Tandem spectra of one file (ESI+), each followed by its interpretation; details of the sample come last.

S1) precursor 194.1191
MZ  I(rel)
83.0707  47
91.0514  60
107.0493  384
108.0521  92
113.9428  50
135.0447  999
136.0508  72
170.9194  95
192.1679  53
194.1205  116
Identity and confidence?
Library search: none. No confident formula. Precursor loses C3H9N to 135.0447. Low-mass fragments fit 107.0493 C7H7O+. tR 299 s.

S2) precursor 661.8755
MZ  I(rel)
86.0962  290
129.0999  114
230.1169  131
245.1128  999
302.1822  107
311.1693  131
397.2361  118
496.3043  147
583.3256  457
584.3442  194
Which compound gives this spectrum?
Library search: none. No confident formula. Low-mass fragments fit 86.0962 C5H12N+. tR 191 s.

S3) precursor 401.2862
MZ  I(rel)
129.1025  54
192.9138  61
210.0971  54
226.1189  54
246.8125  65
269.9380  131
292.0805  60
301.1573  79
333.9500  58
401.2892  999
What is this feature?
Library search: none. No confident formula. Low-mass fragments fit 129.1025 C6H13N2O+. tR 239 s.

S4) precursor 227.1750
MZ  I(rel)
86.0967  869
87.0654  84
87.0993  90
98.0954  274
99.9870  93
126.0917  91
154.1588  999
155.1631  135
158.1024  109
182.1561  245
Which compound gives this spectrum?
Likely formula C12H22N2O2 ([M+H]+, ion C12H23N2O2+). This scan alone may not settle the call. tR 190 s.
Candidates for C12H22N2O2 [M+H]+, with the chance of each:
Cyclo(L-leucyl-leucyl), CC(C)CC1NC(=O)C(CC(C)C)NC1=O: 30%
Cyclo-(Leu-Ile), CCC(C)C1N=C(O)C(CC(C)C)N=C1O: 9%
cyclo(L-isoleucyl-isoleucyl), CCC(C)C1NC(=O)C(C(C)CC)NC1=O: 5%
not listed: 56%

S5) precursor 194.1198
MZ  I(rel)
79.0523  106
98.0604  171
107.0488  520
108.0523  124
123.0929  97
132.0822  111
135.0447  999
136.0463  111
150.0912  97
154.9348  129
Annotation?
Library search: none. No confident formula. Low-mass fragments fit 98.0604 C5H8NO+. tR 249 s.

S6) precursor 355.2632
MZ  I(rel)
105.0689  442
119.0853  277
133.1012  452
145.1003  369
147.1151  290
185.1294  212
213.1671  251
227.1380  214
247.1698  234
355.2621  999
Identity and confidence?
Main product ions: 145.1003 C11H13+, 133.1012 C10H13+, 119.0853 C9H11+, 105.0689 C8H9+. Composition C24H35O2+; not identified further. tR 288 s.

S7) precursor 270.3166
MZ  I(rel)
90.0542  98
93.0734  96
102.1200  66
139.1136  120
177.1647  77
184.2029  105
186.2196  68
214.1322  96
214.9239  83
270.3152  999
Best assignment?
Composition C18H40N+; not identified further. This scan alone may not settle the call. tR 368 s.

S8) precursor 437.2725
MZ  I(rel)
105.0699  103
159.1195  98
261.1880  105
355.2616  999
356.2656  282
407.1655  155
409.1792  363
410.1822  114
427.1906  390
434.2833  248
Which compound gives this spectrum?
Best ion formula, uncertain: C25H41O4S+. This scan alone may not settle the call. Some main peaks are unassigned, so the spectrum may be mixed. tR 294 s.

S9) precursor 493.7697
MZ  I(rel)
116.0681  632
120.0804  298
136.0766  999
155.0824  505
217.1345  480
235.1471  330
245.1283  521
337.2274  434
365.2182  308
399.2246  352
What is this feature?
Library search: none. No confident formula. Low-mass fragments fit 136.0766 C8H10NO+, 120.0804 C8H10N+. tR 189 s.

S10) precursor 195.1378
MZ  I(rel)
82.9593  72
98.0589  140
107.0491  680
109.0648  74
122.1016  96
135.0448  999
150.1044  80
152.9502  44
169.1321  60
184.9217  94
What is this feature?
Best ion formula, uncertain: C12H19O2+. This scan alone may not settle the call. Some main peaks are unassigned, so the spectrum may be mixed. tR 281 s.

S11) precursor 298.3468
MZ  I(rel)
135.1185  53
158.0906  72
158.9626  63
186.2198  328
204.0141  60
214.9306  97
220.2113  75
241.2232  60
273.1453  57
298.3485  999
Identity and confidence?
Best ion formula, uncertain: C20H44N+. tR 349 s.

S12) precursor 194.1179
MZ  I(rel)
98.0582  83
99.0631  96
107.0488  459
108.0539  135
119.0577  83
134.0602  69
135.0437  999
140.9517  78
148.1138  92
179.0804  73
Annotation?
Composition C11H16NO2+; not identified further. This scan alone may not settle the call. tR 362 s.
Candidates, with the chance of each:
(4-carboxyphenyl)methyl-trimethylazanium, C[N+](C)(C)Cc1ccc(C(=O)O)cc1 as [M]+: 13%
2-phenyl-2-(trimethylazaniumyl)acetate, C[N+](C)(C)C(C(=O)[O-])c1ccccc1 as [M+H]+: 3%
C[N+](C)(C)CC(=O)c1ccc(O)cc1 as [M]+ (in silico): 3%
not listed: 81%

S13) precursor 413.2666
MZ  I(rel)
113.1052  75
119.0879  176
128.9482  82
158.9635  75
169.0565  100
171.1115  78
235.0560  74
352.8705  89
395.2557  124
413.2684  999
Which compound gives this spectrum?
Best ion formula, uncertain: C24H38NaO4+. This scan alone may not settle the call. tR 340 s.

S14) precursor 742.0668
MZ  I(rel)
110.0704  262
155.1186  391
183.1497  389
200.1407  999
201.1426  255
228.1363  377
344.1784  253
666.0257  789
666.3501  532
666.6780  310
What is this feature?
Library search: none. No confident formula. Low-mass fragments fit 155.1186 C8H15N2O+, 110.0704 C5H8N3+. tR 220 s.

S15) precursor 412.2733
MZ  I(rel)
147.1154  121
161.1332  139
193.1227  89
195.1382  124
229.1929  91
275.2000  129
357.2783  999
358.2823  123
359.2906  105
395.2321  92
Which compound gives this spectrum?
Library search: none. No confident formula. Low-mass fragments fit 161.1332 C12H17+. tR 357 s.

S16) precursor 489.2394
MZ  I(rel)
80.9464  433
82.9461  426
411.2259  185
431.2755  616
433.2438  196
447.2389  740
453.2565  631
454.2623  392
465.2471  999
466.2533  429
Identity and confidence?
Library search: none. No confident formula. tR 297 s.

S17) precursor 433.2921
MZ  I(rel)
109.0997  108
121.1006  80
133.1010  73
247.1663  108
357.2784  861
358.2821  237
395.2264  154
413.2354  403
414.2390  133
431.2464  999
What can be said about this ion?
Composition C24H42NaO5+; not identified further. This ion alone may not settle the call. Some main peaks are unassigned, so the spectrum may be mixed. tR 357 s.

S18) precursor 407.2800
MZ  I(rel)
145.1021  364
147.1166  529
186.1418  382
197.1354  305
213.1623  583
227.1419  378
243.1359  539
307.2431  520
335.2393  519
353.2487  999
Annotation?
Main product ions: 353.2487 C24H33O2+, 307.2431 C23H31+, 147.1166 C11H15+. Likely formula C24H38O5 ([M+H]+, ion C24H39O5+). tR 266 s.

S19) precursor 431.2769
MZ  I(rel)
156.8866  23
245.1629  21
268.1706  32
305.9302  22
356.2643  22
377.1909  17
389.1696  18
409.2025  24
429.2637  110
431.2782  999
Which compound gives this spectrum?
Composition C24H40NaO5+; not identified further. This scan alone may not settle the call. tR 288 s.

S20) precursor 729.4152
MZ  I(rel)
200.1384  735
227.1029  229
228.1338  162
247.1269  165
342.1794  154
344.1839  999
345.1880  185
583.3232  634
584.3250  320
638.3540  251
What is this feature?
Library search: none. No confident formula. Precursor loses C3H9NO2 to 638.3540. tR 219 s.

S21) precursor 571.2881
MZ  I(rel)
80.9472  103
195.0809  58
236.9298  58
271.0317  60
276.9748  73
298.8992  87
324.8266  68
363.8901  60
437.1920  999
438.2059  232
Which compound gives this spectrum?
Best ion formula, uncertain: C32H43O9+. This scan alone may not settle the call. tR 333 s.

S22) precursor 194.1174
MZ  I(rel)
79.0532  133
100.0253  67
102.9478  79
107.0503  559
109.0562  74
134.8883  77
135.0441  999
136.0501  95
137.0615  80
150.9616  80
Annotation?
Composition C11H16NO2+; not identified further. This scan alone may not settle the call. tR 251 s.

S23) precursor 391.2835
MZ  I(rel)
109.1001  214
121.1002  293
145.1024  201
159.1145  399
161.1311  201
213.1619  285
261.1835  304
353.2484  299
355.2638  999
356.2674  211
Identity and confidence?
Fragment formulas: 355.2638 C24H35O2+, 261.1835 C17H25O2+. Composition C24H39O4+; not identified further. tR 289 s.

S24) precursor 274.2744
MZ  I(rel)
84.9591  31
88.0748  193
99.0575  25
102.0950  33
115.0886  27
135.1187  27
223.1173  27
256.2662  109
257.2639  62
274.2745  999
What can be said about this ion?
Best ion formula, uncertain: C16H36NO2+. tR 261 s.

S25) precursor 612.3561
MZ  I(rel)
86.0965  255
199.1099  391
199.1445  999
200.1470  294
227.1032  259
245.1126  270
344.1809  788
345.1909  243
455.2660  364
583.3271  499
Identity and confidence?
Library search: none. No confident formula. Low-mass fragments fit 86.0965 C5H12N+. tR 198 s.

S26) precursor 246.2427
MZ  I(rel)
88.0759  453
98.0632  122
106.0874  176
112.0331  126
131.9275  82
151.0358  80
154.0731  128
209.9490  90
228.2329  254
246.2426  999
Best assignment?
Peaks explained: 228.2329 C14H30NO+, 88.0759 C4H10NO+. Composition C14H32NO2+; not identified further. tR 217 s.

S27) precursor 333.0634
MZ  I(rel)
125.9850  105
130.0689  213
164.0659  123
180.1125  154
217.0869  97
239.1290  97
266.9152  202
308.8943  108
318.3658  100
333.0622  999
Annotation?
Tentatively Sulfadoxine, COc1ncnc(NS(=O)(=O)c2ccc(N)cc2)c1OC (C12H14N4O4S, [M+Na]+). This ion alone may not settle the call. tR 203 s.

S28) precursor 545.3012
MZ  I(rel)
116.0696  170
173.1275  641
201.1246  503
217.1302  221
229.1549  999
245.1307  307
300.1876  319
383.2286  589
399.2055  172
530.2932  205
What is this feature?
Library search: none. No confident formula. Low-mass fragments fit 116.0696 C5H10NO2+. tR 200 s.

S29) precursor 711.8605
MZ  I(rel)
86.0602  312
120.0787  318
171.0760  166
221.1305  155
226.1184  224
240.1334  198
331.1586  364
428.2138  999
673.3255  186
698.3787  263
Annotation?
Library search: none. No confident formula. Low-mass fragments fit 171.0760 C7H11N2O3+, 86.0602 C4H8NO+. tR 193 s.

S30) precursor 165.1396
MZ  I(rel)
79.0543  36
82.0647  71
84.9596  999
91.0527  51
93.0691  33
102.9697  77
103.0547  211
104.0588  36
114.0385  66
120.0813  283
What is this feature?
Best ion formula, uncertain: C10H17N2+. The call may need more than this one scan. Some main peaks are unassigned, so the spectrum may be mixed. tR 268 s.

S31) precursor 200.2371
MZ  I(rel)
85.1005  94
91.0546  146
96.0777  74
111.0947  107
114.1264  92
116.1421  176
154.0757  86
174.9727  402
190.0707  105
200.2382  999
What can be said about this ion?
Best ion formula, uncertain: C13H30N+. tR 230 s.

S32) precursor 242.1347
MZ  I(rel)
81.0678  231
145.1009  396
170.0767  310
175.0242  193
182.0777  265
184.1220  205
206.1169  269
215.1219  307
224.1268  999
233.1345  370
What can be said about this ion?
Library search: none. No confident formula. tR 294 s.

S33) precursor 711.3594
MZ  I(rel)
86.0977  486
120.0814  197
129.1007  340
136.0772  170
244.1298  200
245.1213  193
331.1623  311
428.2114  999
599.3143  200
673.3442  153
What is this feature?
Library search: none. No confident formula. Low-mass fragments fit 120.0814 C8H10N+. tR 192 s.

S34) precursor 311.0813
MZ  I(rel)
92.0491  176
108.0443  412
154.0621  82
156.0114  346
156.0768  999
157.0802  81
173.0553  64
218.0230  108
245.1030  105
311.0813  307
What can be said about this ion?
Peaks explained: 156.0768 C6H10N3O2+, 156.0114 C6H6NO2S+, 108.0443 C6H6NO+, 92.0491 C6H6N+. Likely Sulfadimethoxine, COc1cc(NS(=O)(=O)c2ccc(N)cc2)nc(OC)n1 (C12H14N4O4S, [M+H]+). tR 201 s.
Candidates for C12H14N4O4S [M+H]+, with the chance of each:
Sulfadimethoxine, COc1cc(NS(=O)(=O)c2ccc(N)cc2)nc(OC)n1: 78%
sulphamoprine, COc1cc(OC)nc(NS(=O)(=O)c2ccc(N)cc2)n1: 9%
Sulfadoxine, COc1ncnc(NS(=O)(=O)c2ccc(N)cc2)c1OC: 5%
not listed: 8%

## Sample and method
Species: Clostridium aldenense
Mass spectrometer: maXis
Method: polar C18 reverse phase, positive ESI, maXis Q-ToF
Strain: Clostridium aldenense WAL_18727
Medium: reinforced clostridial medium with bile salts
Extract: methanol
Time: 72 h anaerobic incubation
Material: bacterial culture
Title: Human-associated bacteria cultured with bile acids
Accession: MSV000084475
